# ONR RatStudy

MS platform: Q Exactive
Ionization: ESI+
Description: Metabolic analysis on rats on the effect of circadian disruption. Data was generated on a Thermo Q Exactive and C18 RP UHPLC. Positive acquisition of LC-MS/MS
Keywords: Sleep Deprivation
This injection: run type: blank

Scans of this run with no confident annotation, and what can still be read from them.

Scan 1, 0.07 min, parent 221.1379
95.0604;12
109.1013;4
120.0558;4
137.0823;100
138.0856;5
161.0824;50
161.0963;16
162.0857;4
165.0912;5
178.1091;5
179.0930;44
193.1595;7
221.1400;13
Ion formula probably C10H21O5+. Another ion of the same compound would help confirm this.

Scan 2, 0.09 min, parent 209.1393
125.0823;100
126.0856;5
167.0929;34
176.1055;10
Formula candidates: C10H17N4O+ (score 0.64, explains 74%). Under C10H17N4O+: main product ions: 167.0929 C7H11N4O+, 125.0823 C5H9N4+. Neutral losses: C3H6 to 167.0929.

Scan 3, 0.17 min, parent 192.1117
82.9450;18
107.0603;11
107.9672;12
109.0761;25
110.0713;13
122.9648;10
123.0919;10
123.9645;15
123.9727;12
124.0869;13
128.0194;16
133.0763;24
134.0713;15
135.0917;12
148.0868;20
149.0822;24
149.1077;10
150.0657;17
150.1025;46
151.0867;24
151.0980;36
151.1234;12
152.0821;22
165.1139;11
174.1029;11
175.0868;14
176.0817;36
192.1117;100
Ion formula probably C10H14N3O+. The call may need more than this one scan.
Peak formulas, by exact mass: 107.0603 C6H7N2+ (C4H7NO lost) | 109.0761 C6H9N2+ (C4H5NO lost) | 110.0713 C5H8N3+ (C5H6O lost) | 123.0919 C7H11N2+ (C3H3NO lost) | 124.0869 C6H10N3+ (C4H4O lost) | 133.0763 C8H9N2+ (C2H5NO lost) | 134.0713 C7H8N3+ (C3H6O lost) | 135.0917 C8H11N2+ (C2H3NO lost) | 148.0868 C8H10N3+ (C2H4O lost) | 149.1077 C9H13N2+ (HNCO lost) | 150.0657 C7H8N3O+ (C3H6 lost) | 150.1025 C8H12N3+ (C2H2O lost) | 151.0867 C8H11N2O+ (C2H3N lost) | 152.0821 C7H10N3O+ (C3H4 lost) | 174.1029 C10H12N3+ (H2O lost) | 175.0868 C10H11N2O+ (NH3 lost) | 176.0817 C9H10N3O+ (CH4 lost) | 192.1117 precursor

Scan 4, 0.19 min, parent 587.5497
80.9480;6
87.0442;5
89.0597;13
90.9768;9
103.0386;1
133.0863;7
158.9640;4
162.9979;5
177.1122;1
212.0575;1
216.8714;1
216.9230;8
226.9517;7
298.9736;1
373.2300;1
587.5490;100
No annotation.

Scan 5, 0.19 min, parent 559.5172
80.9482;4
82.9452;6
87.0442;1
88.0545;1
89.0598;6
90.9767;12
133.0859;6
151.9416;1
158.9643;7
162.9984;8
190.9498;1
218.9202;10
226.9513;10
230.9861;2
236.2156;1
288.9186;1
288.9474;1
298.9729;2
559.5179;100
Reads as inorganic or metal-containing ion.

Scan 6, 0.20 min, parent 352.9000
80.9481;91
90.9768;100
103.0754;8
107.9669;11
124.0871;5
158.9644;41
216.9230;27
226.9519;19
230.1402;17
Reads as inorganic or metal-containing ion.

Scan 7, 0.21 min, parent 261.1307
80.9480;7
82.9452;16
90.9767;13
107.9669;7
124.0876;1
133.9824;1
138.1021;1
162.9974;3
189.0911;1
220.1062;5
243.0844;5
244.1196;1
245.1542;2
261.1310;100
Ion formula probably C10H22NaO6+. Another ion of the same compound would help confirm this.

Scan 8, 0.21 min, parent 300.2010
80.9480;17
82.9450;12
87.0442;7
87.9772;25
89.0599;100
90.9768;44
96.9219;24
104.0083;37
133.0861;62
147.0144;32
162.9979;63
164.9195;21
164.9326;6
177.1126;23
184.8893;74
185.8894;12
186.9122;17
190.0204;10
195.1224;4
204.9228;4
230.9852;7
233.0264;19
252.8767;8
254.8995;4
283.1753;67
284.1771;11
[M+NH4]+ of C12H26O7, probably Hexaethylene glycol, OCCOCCOCCOCCOCCOCCO. Much of the strong signal is not assigned to this ion.

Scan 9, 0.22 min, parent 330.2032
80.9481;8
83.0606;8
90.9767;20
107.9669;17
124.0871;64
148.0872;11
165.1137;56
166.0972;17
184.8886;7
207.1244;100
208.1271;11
Unassigned.

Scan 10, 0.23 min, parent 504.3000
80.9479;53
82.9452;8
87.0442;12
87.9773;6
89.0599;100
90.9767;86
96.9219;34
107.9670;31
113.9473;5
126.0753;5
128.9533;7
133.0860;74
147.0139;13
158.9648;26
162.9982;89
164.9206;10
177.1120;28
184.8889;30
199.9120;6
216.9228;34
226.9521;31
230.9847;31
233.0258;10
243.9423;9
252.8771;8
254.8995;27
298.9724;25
The ion is C21H46NO12+. A better scan would help confirm this. Much of the strong signal is not assigned to this ion.

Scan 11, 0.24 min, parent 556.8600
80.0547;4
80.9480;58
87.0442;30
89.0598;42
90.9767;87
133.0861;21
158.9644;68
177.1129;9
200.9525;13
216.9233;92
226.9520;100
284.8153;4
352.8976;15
Reads as inorganic or metal-containing ion.

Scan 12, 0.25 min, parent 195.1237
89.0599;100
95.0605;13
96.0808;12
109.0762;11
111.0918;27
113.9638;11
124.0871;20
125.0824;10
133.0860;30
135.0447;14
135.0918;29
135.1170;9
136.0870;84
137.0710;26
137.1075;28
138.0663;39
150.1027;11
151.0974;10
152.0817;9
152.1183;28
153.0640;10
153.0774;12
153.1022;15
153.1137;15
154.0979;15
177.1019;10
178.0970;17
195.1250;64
Ion formula probably C9H15N4O+.
Peak formulas, by exact mass: 95.0605 C5H7N2+ | 96.0808 C6H10N+ (C3H5N3O lost) | 109.0762 C6H9N2+ (C3H6N2O lost) | 111.0918 C6H11N2+ (C3H4N2O lost) | 124.0871 C6H10N3+ (C3H5NO lost) | 125.0824 C5H9N4+ (C4H6O lost) | 135.0918 C8H11N2+ (CH4N2O lost) | 136.0870 C7H10N3+ (C2H5NO lost) | 137.0710 C7H9N2O+ (C2H6N2 lost) | 137.1075 C8H13N2+ (CH2N2O lost) | 138.0663 C6H8N3O+ (C3H7N lost) | 150.1027 C8H12N3+ (CH3NO lost) | 151.0974 C7H11N4+ (C2H4O lost) | 152.0817 C7H10N3O+ (C2H5N lost) | 152.1183 C8H14N3+ (HNCO lost) | 153.0774 C6H9N4O+ (C3H6 lost) | 153.1022 C8H13N2O+ (CH2N2 lost) | 153.1137 C7H13N4+ (C2H2O lost) | 154.0979 C7H12N3O+ (C2H3N lost) | 178.0970 C9H12N3O+ (NH3 lost) | 195.1250 precursor

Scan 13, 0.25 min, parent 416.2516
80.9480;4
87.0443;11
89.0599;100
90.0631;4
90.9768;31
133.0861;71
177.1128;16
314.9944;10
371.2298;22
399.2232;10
Likely formula C17H34O10 ([M+NH4]+, ion C17H38NO10+).
Ranked candidates for C17H34O10 [M+NH4]+: 0.20 O=COCCOCCOCCOCCOCCOCCOCCOCCO (in silico) | 0.80 other
Peak formulas, by exact mass: 87.0443 C4H7O2+ | 89.0599 C4H9O2+ | 133.0861 C6H13O3+ | 177.1128 C8H17O4+ | 371.2298 C16H35O9+ (CH3NO lost) | 399.2232 C17H35O10+ (NH3 lost)

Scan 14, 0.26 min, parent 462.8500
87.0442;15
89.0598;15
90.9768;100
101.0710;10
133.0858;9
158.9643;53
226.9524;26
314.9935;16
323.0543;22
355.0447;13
Probably not a sample metabolite as such: salt cluster ion, C4H8O10Cl2Na6K+.

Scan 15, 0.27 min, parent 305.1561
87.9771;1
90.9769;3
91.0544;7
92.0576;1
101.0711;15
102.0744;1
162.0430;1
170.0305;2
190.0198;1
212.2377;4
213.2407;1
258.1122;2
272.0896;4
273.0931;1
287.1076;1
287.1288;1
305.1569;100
Ion formula probably C12H26NaO7+. Another ion of the same compound would help confirm this.
